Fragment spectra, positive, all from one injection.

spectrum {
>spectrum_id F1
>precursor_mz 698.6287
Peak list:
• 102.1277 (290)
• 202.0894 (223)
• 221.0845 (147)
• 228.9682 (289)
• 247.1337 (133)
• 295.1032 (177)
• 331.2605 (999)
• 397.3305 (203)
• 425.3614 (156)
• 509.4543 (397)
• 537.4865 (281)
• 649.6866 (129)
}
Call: Ion formula C42H84NO6+; adduct and structure open. RT 12.4 min. Collision energy 23.

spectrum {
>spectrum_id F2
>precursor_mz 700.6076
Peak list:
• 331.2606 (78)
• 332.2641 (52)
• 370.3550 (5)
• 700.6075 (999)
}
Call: Probably CE 20:2, C47H80O2, as [M+Na]+. The selected precursor is its M+1 isotope peak. (p = 0.84). RT 12.4 min. Collision energy 23.

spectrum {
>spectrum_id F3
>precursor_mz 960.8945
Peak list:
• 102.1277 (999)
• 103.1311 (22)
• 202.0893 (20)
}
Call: Tentative composition C61H118NO6+. (p = 0.82). RT 12.4 min. Collision energy 23.

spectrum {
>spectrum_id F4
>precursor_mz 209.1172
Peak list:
• 135.0804 (797) (C9H11O+ (loss of C3H6O2))
• 149.0231 (17)
• 209.1171 (999) (C12H17O3+ precursor)
}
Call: Ion C12H17O3+, likely [M+H]+ of C12H16O3; structure open. (p = 0.84). RT 12.4 min. Collision energy 23.

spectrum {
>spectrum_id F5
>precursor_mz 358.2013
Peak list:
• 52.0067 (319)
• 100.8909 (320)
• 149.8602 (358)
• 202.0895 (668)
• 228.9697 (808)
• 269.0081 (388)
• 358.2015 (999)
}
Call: Ion formula C21H28NO4+; adduct and structure open. This scan alone may not settle the call. RT 12.5 min. Collision energy 23.

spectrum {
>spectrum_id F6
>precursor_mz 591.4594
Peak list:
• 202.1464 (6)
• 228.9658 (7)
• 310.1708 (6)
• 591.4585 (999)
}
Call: Ion formula C34H64NaO6+; adduct and structure open. This ion alone may not settle the call. RT 12.5 min. Collision energy 23.

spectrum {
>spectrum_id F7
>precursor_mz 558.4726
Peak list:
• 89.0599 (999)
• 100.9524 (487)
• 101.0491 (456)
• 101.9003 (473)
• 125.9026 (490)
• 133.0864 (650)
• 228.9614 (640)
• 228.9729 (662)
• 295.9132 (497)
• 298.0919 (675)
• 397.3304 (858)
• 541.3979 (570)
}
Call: Tentative composition C32H64NO6+. RT 12.5 min. Collision energy 23.

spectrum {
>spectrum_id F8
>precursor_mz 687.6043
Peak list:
• 187.8434 (8)
• 319.2607 (149) (C19H36NaO2+)
• 329.7504 (9)
• 351.9405 (8)
• 356.0719 (16)
• 357.0688 (18)
• 358.0668 (10)
• 361.0272 (13)
• 410.1202 (8)
• 430.0897 (33)
• 431.0863 (37)
• 432.0864 (41)
• 433.0851 (12)
• 645.5903 (9)
• 687.6040 (999) (C46H80NaO2+ precursor)
}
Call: A weak lead: CE 19:1, C46H80O2, [M+Na]+. (p = 0.55). RT 12.5 min. Collision energy 23.

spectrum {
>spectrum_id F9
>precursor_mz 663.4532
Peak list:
• 380.3527 (95)
• 381.3562 (56)
• 495.2648 (212) (C30H40O4P+)
• 551.3279 (838) (C34H48O4P+)
• 607.3906 (999) (C38H56O4P+ (loss of C4H8))
• 608.3943 (27)
• 663.4524 (357) (C42H64O4P+ precursor)
}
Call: Likely Tris(2,4-di-tert-butylphenyl)phosphate, CC(C)(C)c1ccc(OP(=O)(Oc2ccc(C(C)(C)C)cc2C(C)(C)C)Oc2ccc(C(C)(C)C)cc2C(C)(C)C)c(C(C)(C)C)c1 (C42H63O4P, [M+H]+). (p = 0.78). RT 12.5 min. Collision energy 23.
Structure candidates for C42H63O4P [M+H]+, most likely first: 0.78 Tris(2,4-di-tert-butylphenyl)phosphate, CC(C)(C)c1ccc(OP(=O)(Oc2ccc(C(C)(C)C)cc2C(C)(C)C)Oc2ccc(C(C)(C)C)cc2C(C)(C)C)c(C(C)(C)C)c1; 0.22 other

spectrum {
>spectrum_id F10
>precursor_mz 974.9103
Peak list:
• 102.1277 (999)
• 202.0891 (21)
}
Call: Tentative composition C62H120NO6+. (p = 0.80). RT 12.5 min. Collision energy 23.

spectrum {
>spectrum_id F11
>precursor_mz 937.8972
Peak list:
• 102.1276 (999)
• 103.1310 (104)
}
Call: Ion formula C59H118NO6+; adduct and structure open. Likely class: Glycerolipids. The selected precursor is its M+1 isotope peak. (p = 0.93). RT 12.5 min. Collision energy 23.

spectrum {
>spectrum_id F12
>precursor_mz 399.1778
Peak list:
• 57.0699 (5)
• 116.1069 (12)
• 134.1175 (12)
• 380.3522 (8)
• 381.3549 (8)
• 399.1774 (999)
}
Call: Tentative composition C21H28NaO6+. This ion alone may not settle the call. RT 12.5 min. Collision energy 23.

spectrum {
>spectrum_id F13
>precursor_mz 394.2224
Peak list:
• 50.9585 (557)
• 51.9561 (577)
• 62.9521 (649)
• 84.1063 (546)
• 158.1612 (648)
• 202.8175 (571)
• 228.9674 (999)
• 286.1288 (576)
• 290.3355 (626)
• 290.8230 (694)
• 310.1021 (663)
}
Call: Tentative composition C21H32NO6+. This scan alone may not settle the call. Some main peaks are unassigned, so the spectrum may be mixed. RT 12.5 min. Collision energy 23.

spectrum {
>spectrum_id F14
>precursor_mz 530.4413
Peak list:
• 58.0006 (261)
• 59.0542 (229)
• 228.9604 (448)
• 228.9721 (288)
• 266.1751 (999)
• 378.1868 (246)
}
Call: Tentative composition C30H60NO6+. This scan alone may not settle the call. Some main peaks are unassigned, so the spectrum may be mixed. RT 12.5 min. Collision energy 23.

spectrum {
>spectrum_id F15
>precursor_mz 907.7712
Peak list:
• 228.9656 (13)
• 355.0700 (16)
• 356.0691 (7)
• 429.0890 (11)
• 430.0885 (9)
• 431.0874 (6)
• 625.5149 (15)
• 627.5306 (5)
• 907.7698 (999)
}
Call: Ion formula C57H104NaO6+; adduct and structure open. RT 12.5 min. Collision energy 23.

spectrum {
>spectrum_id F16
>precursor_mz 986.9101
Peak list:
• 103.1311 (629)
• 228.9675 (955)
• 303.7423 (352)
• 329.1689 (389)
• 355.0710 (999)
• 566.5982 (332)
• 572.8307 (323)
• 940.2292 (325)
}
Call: Tentative composition C63H120NO6+. Some main peaks are unassigned, so the spectrum may be mixed. RT 12.5 min. Collision energy 23.

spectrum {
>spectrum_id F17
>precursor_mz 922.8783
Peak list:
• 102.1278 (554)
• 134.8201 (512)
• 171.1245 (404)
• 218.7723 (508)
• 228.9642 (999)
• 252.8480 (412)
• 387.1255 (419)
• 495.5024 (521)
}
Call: Tentative composition C58H116NO6+. RT 12.5 min. Collision energy 23.

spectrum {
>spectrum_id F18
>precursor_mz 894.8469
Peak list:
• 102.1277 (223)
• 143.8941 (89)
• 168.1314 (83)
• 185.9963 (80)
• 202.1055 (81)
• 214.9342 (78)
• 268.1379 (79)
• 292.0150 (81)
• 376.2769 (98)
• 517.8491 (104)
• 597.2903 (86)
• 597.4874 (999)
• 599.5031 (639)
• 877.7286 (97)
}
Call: Tentative composition C56H112NO6+. Some main peaks are unassigned, so the spectrum may be mixed. RT 12.6 min. Collision energy 23.

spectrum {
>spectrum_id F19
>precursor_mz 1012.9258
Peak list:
• 122.1099 (147)
• 126.0521 (162)
• 165.8913 (141)
• 183.1139 (139)
• 198.9176 (149)
• 202.0779 (999) (C16H10+•)
• 261.7841 (141)
• 766.4507 (146)
}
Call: Ion C65H122NO6+, likely [M+NH4]+ of C65H118O6; structure open. (p = 0.74). RT 12.6 min. Collision energy 23.

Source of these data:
Organism: Homo sapiens
MS platform: Thermo Orbitrap Exploris 240
Preparation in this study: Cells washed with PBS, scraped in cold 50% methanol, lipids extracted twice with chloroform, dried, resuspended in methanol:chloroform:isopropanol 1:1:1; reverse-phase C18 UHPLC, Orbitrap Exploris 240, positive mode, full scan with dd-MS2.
Time: 72 hours post infection
Material: cultured fibroblast cells
Strain: HFF-hTERT fibroblasts
Treatment: mock infection
Run details: infection status: Uninfected
Study: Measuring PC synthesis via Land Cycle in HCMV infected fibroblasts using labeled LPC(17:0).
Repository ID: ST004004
